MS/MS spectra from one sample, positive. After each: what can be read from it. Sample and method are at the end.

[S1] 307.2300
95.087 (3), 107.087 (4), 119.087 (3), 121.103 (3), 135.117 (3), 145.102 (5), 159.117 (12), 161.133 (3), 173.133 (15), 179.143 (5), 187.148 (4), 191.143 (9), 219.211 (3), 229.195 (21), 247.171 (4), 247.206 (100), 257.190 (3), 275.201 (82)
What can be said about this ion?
Unassigned. Retention 643 s.

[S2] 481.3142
81.070 (1, C6H9+), 93.070 (1, C7H9+), 95.086 (1, C7H11+), 97.101 (1, C7H13+), 107.086 (1, C8H11+), 109.101 (1, C8H13+), 119.086 (1, C9H11+), 121.102 (1, C9H13+), 125.096 (1, C8H13O+), 133.101 (1, C10H13+), 145.102 (1, C11H13+), 169.047 (10, C6H10NaO4+), 215.144 (1, C15H19O+), 279.118 (1), 335.256 (15, C19H36NaO3+ (loss of C6H10O4)), 447.350 (1), 463.304 (1, C25H44NaO6+ (loss of H2O)), 481.316 (100, precursor)
What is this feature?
Best ion formula, uncertain: C25H46NaO7+. This spectrum alone may not be enough to confirm it. Estimated probability 0.64. Retention 639 s.

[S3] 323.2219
79.055 (2), 81.070 (3), 93.070 (2), 95.086 (1), 98.984 (13), 99.081 (5, C6H11O+), 107.086 (3), 109.101 (2), 125.096 (2), 135.081 (2), 151.112 (1), 165.091 (9, C10H13O2+ (loss of C9H18O2)), 171.102 (2), 193.123 (100, C12H17O2+ (loss of C7H14O2)), 245.190 (2), 263.201 (1), 273.185 (1), 291.196 (12, C18H27O3+ (loss of CH4O))
Annotation?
Likely formula C19H30O4 ([M+H]+, ion C19H31O4+). Estimated probability 0.88. Retention 646 s.

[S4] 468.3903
81.070 (4), 85.101 (5, C6H13+), 87.044 (4), 89.060 (100), 93.070 (3), 95.086 (4), 107.071 (3), 107.085 (4), 109.101 (3), 119.086 (3), 121.101 (3), 133.086 (68), 177.113 (23), 195.123 (5, C8H19O5+), 239.149 (5, C10H23O6+), 283.175 (59, C12H27O7+ (loss of C12H27N)), 447.347 (4), 451.364 (3)
Which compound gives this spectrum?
Likely formula C24H50O7 ([M+NH4]+, ion C24H54NO7+). Likely class: Organooxygen compounds. Estimated probability 0.82. Retention 649 s.
Chance of each structure for C24H50O7 [M+NH4]+: 38% Hexaethylene glycol monododecyl ether, CCCCCCCCCCCCOCCOCCOCCOCCOCCOCCO | 5% CCCCCCCCCCC(C)OCCOCCOCCOCCOCCOCCO (in silico) | 57% other

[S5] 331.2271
81.070 (25, C6H9+), 95.086 (22, C7H11+), 105.070 (18, C8H9+), 109.101 (23, C8H13+), 145.065 (19, C10H9O+ (loss of C11H22O2)), 159.081 (43, C11H11O+ (loss of C10H20O2)), 169.101 (18, C13H13+ (loss of C8H18O3)), 175.058 (22), 183.117 (20, C14H15+ (loss of C7H16O3)), 189.074 (19), 203.144 (27, C14H19O+ (loss of C7H12O2)), 211.112 (19), 215.144 (84, C15H19O+ (loss of C6H12O2)), 243.119 (18), 253.195 (19, C19H25+ (loss of C2H6O3)), 271.206 (19, C19H27O+ (loss of C2H4O2)), 281.191 (49, C20H25O+ (loss of CH6O2)), 299.200 (100, C20H27O2+ (loss of CH4O))
Identity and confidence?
[M+H]+ of C21H30O3; a weak lead is CCCCCC=CC=C1C=CC(=O)C1CC=CCCCC(=O)OC or something close to it. Estimated probability 0.50. Retention 650 s.
Chance of each structure for C21H30O3 [M+H]+: 13% CCCCCC=CC=C1C=CC(=O)C1CC=CCCCC(=O)OC | 87% other

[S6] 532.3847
81.070 (13, C6H9+), 85.101 (10, C6H13+), 93.070 (10, C7H9+), 95.086 (14, C7H11+), 99.081 (11, C6H11O+), 107.086 (10, C8H11+), 111.044 (10, C6H7O2+), 113.096 (14, C7H13O+), 121.101 (12, C9H13+), 139.112 (13, C9H15O+), 147.117 (10, C11H15+), 165.128 (11, C11H17O+), 217.143 (12, C11H21O4+), 277.216 (84, C18H29O2+), 295.227 (67, C18H31O3+), 309.242 (100, C19H33O3+), 327.252 (11), 362.328 (11, C20H44NO4+ (loss of C8H10O4))
Identity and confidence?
Likely formula C28H50O8 ([M+NH4]+, ion C28H54NO8+). This scan alone may not settle the call. Estimated probability 0.70. Retention 635 s.
Chance of each structure for C28H50O8 [M+NH4]+: 18% CC(C)(C)CC(C)(C)c1ccc(OCCOCCOCCOCCOCCOCCOCCO)cc1 | 82% other

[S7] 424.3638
85.101 (35, C6H13+), 89.060 (100), 97.101 (6, C7H13+), 99.117 (5, C7H15+), 111.117 (6, C8H15+), 117.055 (9, C5H9O3+), 133.086 (71), 151.097 (5, C6H15O4+), 168.058 (12), 169.042 (17), 177.112 (14), 186.068 (6), 195.123 (5, C8H19O5+), 239.149 (47, C10H23O6+ (loss of C12H27N)), 383.204 (6), 392.236 (9), 406.349 (5), 407.337 (43, C22H47O6+ (loss of NH3))
Which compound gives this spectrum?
[M+NH4]+ of C22H46O6; probably Laureth-5, CCCCCCCCCCCCOCCOCCOCCOCCOCCO or a near isomer. Likely class: Organooxygen compounds. Estimated probability 0.79. Retention 638 s.
Chance of each structure for C22H46O6 [M+NH4]+: 79% Laureth-5, CCCCCCCCCCCCOCCOCCOCCOCCOCCO | 21% other

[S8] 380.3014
81.070 (5, C6H9+), 85.101 (13, C6H13+), 87.044 (5, C4H7O2+), 89.060 (100, C4H9O2+), 101.060 (8, C5H9O2+), 107.070 (8, C4H11O3+), 117.055 (37, C5H9O3+), 121.065 (5, C8H9O+), 133.086 (44, C6H13O3+), 151.097 (6, C6H15O4+), 177.113 (8, C8H17O4+), 195.123 (79, C8H19O5+ (loss of C11H23NO)), 223.118 (8, C9H19O6+ (loss of C10H23N)), 257.154 (9), 260.105 (6), 299.164 (6), 331.191 (100), 363.313 (5)
Best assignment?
Likely formula C19H38O6 ([M+NH4]+, ion C19H42NO6+). Estimated probability 0.83. Retention 648 s.

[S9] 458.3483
85.101 (21, C6H13+), 89.060 (79), 91.054 (4, C7H7+), 93.070 (11, C7H9+), 121.065 (73, C8H9O+), 133.086 (61), 135.081 (5, C9H11O+), 147.081 (9, C10H11O+), 163.112 (4), 165.091 (51, C10H13O2+), 177.113 (10), 209.117 (21, C12H17O3+), 227.127 (5, C12H19O4+), 247.206 (16, C17H27O+), 271.155 (4), 291.232 (17), 315.180 (100, C16H27O6+ (loss of C9H21N)), 441.321 (22, C25H45O6+ (loss of NH3))
What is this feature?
[M+NH4]+ of C25H44O6; a weak lead is CCCCCCCCCc1ccc(OCCOCCOCCOCCOCCO)cc1 or something close to it. Likely class: Benzene and substituted derivatives. Estimated probability 0.51. Retention 640 s.
Chance of each structure for C25H44O6 [M+NH4]+: 28% CCCCCCC(C)(C)c1ccc(OCCOCCOCCOCCOCCO)cc1 | 14% CCCCCCCCCc1ccc(OCCOCCOCCOCCOCCO)cc1 | 58% other

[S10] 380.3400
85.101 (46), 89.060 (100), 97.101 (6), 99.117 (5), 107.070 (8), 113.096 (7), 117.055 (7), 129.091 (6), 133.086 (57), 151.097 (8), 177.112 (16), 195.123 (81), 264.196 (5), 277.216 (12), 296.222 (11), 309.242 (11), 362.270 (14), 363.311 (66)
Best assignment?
Low-mass fragments fit 151.097 C6H15O4+, 133.086 C6H13O3+, 129.091 C7H13O2+, 117.055 C5H9O3+, 113.096 C7H13O+, 107.070 C4H11O3+, 97.101 C7H13+, 89.060 C4H9O2+, 85.101 C6H13+. Often a marker: 133.086 (polyethylene glycol unit), 89.060 (polyethylene glycol unit); isomers are possible. Retention 639 s.

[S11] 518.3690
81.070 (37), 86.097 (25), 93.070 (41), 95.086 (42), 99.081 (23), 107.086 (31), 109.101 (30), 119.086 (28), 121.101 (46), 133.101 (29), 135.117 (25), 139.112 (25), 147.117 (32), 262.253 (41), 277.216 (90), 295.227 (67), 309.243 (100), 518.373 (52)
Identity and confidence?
Formula candidates: C27H52NO8+ (score 0.84, explains 100%). Assuming C27H52NO8+: fragments: 309.243 C19H33O3+, 295.227 C18H31O3+, 277.216 C18H29O2+, 262.253 C18H32N+, 147.117 C11H15+, 139.112 C9H15O+, 135.117 C10H15+, 133.101 C10H13+, 121.101 C9H13+, 119.086 C9H11+, 109.101 C8H13+, 107.086 C8H11+, 99.081 C6H11O+, 95.086 C7H11+, 93.070 C7H9+, 81.070 C6H9+. Retention 636 s.

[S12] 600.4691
85.101 (17, C6H13+), 87.044 (7, C4H7O2+), 89.060 (100, C4H9O2+), 97.101 (4), 99.117 (2), 111.117 (3), 117.091 (8, C6H13O2+), 131.071 (2), 133.086 (54, C6H13O3+), 169.195 (2), 177.112 (18, C8H17O4+), 213.221 (2), 221.138 (3), 257.248 (7, C16H33O2+), 301.274 (4, C18H37O3+), 415.254 (3), 447.348 (2), 583.443 (7, C30H63O10+ (loss of NH3))
Which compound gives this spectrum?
[M+NH4]+ of C30H62O10; a weak lead is CCCCCCCCCCOCC(C)OCC(C)OCCOCCOCCOCCOCCOCCOCCO or something close to it. Likely class: Organooxygen compounds. Estimated probability 0.50. Retention 650 s.
Chance of each structure for C30H62O10 [M+NH4]+: 50% CCCCCCCCCCOCC(C)OCC(C)OCCOCCOCCOCCOCCOCCOCCO | 3% Polidocanol, CCCCCCCCCCCCOCCOCCOCCOCCOCCOCCOCCOCCOCCO | 47% other

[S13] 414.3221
85.101 (28, C6H13+), 89.060 (50), 91.054 (3), 93.070 (9, C7H9+), 95.086 (2), 121.065 (72, C8H9O+), 133.086 (26), 147.081 (6, C10H11O+), 163.112 (2), 165.091 (45, C10H13O2+), 177.113 (6), 183.102 (4, C10H15O3+), 209.117 (13, C12H17O3+), 227.127 (3), 247.206 (6), 271.154 (100, C14H23O5+ (loss of C9H21N)), 291.232 (6), 397.295 (7, C23H41O5+ (loss of NH3))
Which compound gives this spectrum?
Likely formula C23H40O5 ([M+NH4]+, ion C23H44NO5+). Estimated probability 1.00. Retention 641 s.
Chance of each structure for C23H40O5 [M+NH4]+: 30% CCCCCCC(C)(C)c1ccc(OCCOCCOCCOCCO)cc1 | 70% other

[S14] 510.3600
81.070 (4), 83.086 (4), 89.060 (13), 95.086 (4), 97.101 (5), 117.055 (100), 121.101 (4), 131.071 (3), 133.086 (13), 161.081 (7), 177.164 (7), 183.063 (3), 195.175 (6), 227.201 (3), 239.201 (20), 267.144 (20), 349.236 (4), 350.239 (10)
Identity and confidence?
Low-mass fragments fit 161.081 C7H13O4+, 133.086 C6H13O3+, 117.055 C5H9O3+, 89.060 C4H9O2+. Retention 636 s.

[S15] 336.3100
81.070 (3), 83.086 (2), 85.101 (12, C6H13+), 87.044 (3), 89.060 (83), 95.086 (4), 97.101 (2), 100.076 (5), 103.076 (4), 107.070 (7, C4H11O3+), 109.101 (3), 117.055 (36, C5H9O3+), 133.086 (14), 151.097 (100, C6H15O4+ (loss of C12H27N)), 179.092 (9), 295.188 (2), 304.198 (2), 319.286 (4)
What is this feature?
[M+NH4]+ of C18H38O4; a weak lead is Triethylene Glycol Monododecyl Ether, CCCCCCCCCCCCOCCOCCOCCO or something close to it. Likely class: Organooxygen compounds. Estimated probability 0.69. Retention 651 s.
Chance of each structure for C18H38O4 [M+NH4]+: 69% Triethylene Glycol Monododecyl Ether, CCCCCCCCCCCCOCCOCCOCCO | 6% 2-[2-[2-(10-methylundecoxy)ethoxy]ethoxy]ethanol, CC(C)CCCCCCCCCOCCOCCOCCO | 5% 2-[2-[2-(3-methylundecoxy)ethoxy]ethoxy]ethanol, CCCCCCCCC(C)CCOCCOCCOCCO | 4% 2-[2-[2-(9-methylundecoxy)ethoxy]ethoxy]ethanol, CCC(C)CCCCCCCCOCCOCCOCCO | 3% 2-[2-[2-(5-methylundecoxy)ethoxy]ethoxy]ethanol, CCCCCCC(C)CCCCOCCOCCOCCO | 13% other

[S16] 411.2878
81.070 (6, C6H9+), 82.989 (3), 93.070 (4), 95.086 (5, C7H11+), 105.070 (3), 107.086 (4, C8H11+), 109.101 (4, C8H13+), 115.076 (3), 117.055 (6, C5H9O3+), 119.086 (5, C9H11+), 121.101 (3), 123.021 (6), 131.107 (100, C7H15O2+), 133.101 (5, C10H13+), 145.102 (4, C11H13+), 147.081 (3), 189.149 (8, C10H21O3+), 271.130 (8, C15H20NaO3+ (loss of C10H20))
Annotation?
Best ion formula, uncertain: C25H40NaO3+. This ion alone may not settle the call. Estimated probability 0.82. Retention 645 s.

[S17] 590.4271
85.101 (22, C6H13+), 87.044 (14, C4H7O2+), 89.060 (100), 121.065 (25, C8H9O+), 131.071 (7, C6H11O3+), 133.086 (71), 135.081 (9, C9H11O+), 147.081 (13, C10H11O+), 149.096 (11, C10H13O+), 163.112 (7, C11H15O+), 165.091 (20, C10H13O2+), 177.113 (19), 209.117 (10, C12H17O3+), 247.206 (24, C17H27O+), 291.232 (38, C19H31O2+), 335.258 (7), 447.259 (8, C22H39O9+ (loss of C9H21N)), 573.401 (14, C31H57O9+ (loss of NH3))
Annotation?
[M+NH4]+ of C31H56O9; a weak lead is CCCCCCCCCc1ccc(OCCOCCOCCOCCOCCOCCOCCOCCO)cc1 or something close to it. Likely class: Phenol ethers. Estimated probability 0.52. Retention 641 s.
Chance of each structure for C31H56O9 [M+NH4]+: 30% CCCCCCCCCc1ccc(OCCOCCOCCOCCOCCOCCOCCOCCO)cc1 | 20% CCCCCCC(C)(C)c1ccc(OCCOCCOCCOCCOCCOCCOCCOCCO)cc1 | 50% other

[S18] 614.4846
81.070 (10, C6H9+), 85.101 (31, C6H13+), 87.044 (10, C4H7O2+), 89.060 (100, C4H9O2+), 97.101 (11, C7H13+), 103.039 (29, C4H7O3+), 107.086 (8, C8H11+), 115.112 (32, C7H15O+), 117.091 (34, C6H13O2+), 133.086 (68, C6H13O3+), 173.154 (56, C10H21O2+), 177.113 (20, C8H17O4+), 227.201 (91, C14H27O2+), 229.143 (25, C12H21O4+), 311.295 (30, C20H39O2+), 362.327 (10, C20H44NO4+), 447.346 (11), 597.456 (8)
Best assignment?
[M+NH4]+ of C31H64O10; a weak lead is CCCCCCCCCCCCCOCCOCCOCCOCCOCCOCCOCCOCCOCCO or something close to it. Likely class: Organooxygen compounds. Estimated probability 0.51. Retention 647 s.
Chance of each structure for C31H64O10 [M+NH4]+: 19% CCCCCCCCCCCCCOCCOCCOCCOCCOCCOCCOCCOCCOCCO | 7% CCCCCCCOCCOCCOCCOCCOCCOCCOCCOCCOCCOCCCCCC | 6% CCCCCCCCCCOCC(C)OCC(C)OCC(C)OCCOCCOCCOCCOCCOCCO | 4% CCCCCCCCCCOCCOCCOCCOCCOCCOCCOCCOCCOCCOC(C)C | 64% other

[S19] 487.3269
81.070 (21, C6H9+), 85.101 (16, C6H13+), 93.070 (18, C7H9+), 95.086 (28, C7H11+), 107.086 (17, C8H11+), 113.096 (23, C7H13O+), 121.101 (26, C9H13+), 125.096 (14, C8H13O+), 135.117 (12, C10H15+), 139.112 (22, C9H15O+), 147.117 (16, C11H15+), 149.096 (12, C10H13O+), 165.128 (22, C11H17O+), 185.118 (14, C10H17O3+), 277.216 (100, C18H29O2+), 295.227 (32, C18H31O3+ (loss of C8H16O5)), 309.242 (54, C19H33O3+ (loss of C7H14O5)), 487.320 (22)
Annotation?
Likely formula C26H46O8 ([M+H]+, ion C26H47O8+). This ion alone may not settle the call. Estimated probability 0.81. Retention 638 s.

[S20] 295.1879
81.070 (6, C6H9+), 95.086 (10, C7H11+), 101.060 (5, C5H9O2+ (loss of C10H19NaO2)), 107.086 (7, C8H11+ (loss of C7H17NaO4)), 109.101 (7, C8H13+ (loss of C7H15NaO4)), 119.086 (5, C9H11+ (loss of C6H17NaO4)), 121.101 (6, C9H13+ (loss of C6H15NaO4)), 129.055 (5, C6H9O3+ (loss of C9H19NaO)), 133.101 (5, C10H13+ (loss of C5H15NaO4)), 135.117 (7, C10H15+ (loss of C5H13NaO4)), 147.117 (4, C11H15+ (loss of C4H13NaO4)), 149.133 (7, C11H17+ (loss of C4H11NaO4)), 175.149 (4, C13H19+ (loss of C2H9NaO4)), 179.107 (5), 235.169 (6, C15H23O2+ (loss of H5NaO2)), 245.227 (11), 263.164 (11), 295.188 (100, precursor)
What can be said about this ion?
Likely formula C15H28O4 ([M+Na]+, ion C15H28NaO4+). This ion alone may not settle the call. Estimated probability 0.92. Retention 644 s.

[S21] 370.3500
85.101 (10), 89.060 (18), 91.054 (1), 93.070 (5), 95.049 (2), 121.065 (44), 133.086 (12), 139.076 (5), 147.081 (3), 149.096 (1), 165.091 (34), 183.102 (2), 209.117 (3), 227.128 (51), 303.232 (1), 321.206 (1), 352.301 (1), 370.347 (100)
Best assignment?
Low-mass fragments fit 165.091 C10H13O2+, 139.076 C8H11O2+, 133.086 C6H13O3+, 121.065 C8H9O+, 93.070 C7H9+, 89.060 C4H9O2+, 85.101 C6H13+. Often a marker: 133.086 (polyethylene glycol unit), 89.060 (polyethylene glycol unit); isomers are possible. Retention 646 s.

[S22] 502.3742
85.101 (17, C6H13+), 89.060 (100), 93.070 (10, C7H9+), 121.065 (62, C8H9O+), 133.086 (67), 135.081 (16, C9H11O+), 147.081 (17, C10H11O+), 149.096 (23, C10H13O+), 163.112 (12, C11H15O+), 165.091 (42, C10H13O2+), 177.113 (19), 209.117 (15, C12H17O3+), 247.206 (12, C17H27O+), 291.232 (32), 293.211 (13), 307.227 (21), 359.207 (42, C18H31O7+ (loss of C9H21N)), 485.348 (24, C27H49O7+ (loss of NH3))
Which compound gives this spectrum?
[M+NH4]+ of C27H48O7; a weak lead is CCCCCCCCCc1ccc(OCCOCCOCCOCCOCCOCCO)cc1 or something close to it. Likely class: Benzene and substituted derivatives. Estimated probability 0.51. Retention 644 s.
Chance of each structure for C27H48O7 [M+NH4]+: 21% CCCCCCC(C)(C)c1ccc(OCCOCCOCCOCCOCCOCCO)cc1 | 14% CCCCCCCCCc1ccc(OCCOCCOCCOCCOCCOCCO)cc1 | 65% other

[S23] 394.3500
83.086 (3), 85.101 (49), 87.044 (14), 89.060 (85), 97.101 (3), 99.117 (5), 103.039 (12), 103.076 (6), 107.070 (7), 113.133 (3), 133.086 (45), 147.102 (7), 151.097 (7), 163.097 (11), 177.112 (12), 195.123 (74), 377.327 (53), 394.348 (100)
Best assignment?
Low-mass fragments fit 163.097 C7H15O4+, 151.097 C6H15O4+, 147.102 C7H15O3+, 133.086 C6H13O3+, 107.070 C4H11O3+, 103.076 C5H11O2+, 103.039 C4H7O3+, 99.117 C7H15+, 89.060 C4H9O2+, 87.044 C4H7O2+, 85.101 C6H13+. Often a marker: 133.086 (polyethylene glycol unit), 89.060 (polyethylene glycol unit); isomers are possible. Retention 650 s.

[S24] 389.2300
81.070 (12, C6H9+), 93.070 (10, C7H9+), 95.086 (18, C7H11+), 105.070 (8, C8H9+), 107.086 (12, C8H11+), 109.101 (8, C8H13+), 119.086 (12, C9H11+), 121.101 (9, C9H13+), 123.081 (8, C8H11O+), 133.102 (10, C10H13+), 145.102 (9, C11H13+), 161.133 (9, C12H17+), 165.128 (8, C11H17O+), 173.133 (9, C13H17+), 191.143 (9, C13H19O+ (loss of C8H15NaO4)), 339.268 (13), 357.280 (70), 389.230 (100, precursor)
Identity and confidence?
Best ion formula, uncertain: C21H34NaO5+. This scan alone may not settle the call. Estimated probability 0.80. Retention 649 s.

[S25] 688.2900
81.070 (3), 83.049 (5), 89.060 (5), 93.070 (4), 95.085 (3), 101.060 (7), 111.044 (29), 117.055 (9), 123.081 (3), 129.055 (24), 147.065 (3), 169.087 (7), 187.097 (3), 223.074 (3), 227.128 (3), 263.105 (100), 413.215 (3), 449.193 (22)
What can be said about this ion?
Low-mass fragments fit 169.087 C9H13O3+, 129.055 C6H9O3+, 117.055 C5H9O3+, 111.044 C6H7O2+, 101.060 C5H9O2+. Retention 635 s.

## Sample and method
Source given for the study: environmental samples
Instrument: Q Exactive
This injection: setting: coral reef, Moorea; extract: solid-phase extraction (PPL); material: reef seawater dissolved organic matter (PPL extract)
Title: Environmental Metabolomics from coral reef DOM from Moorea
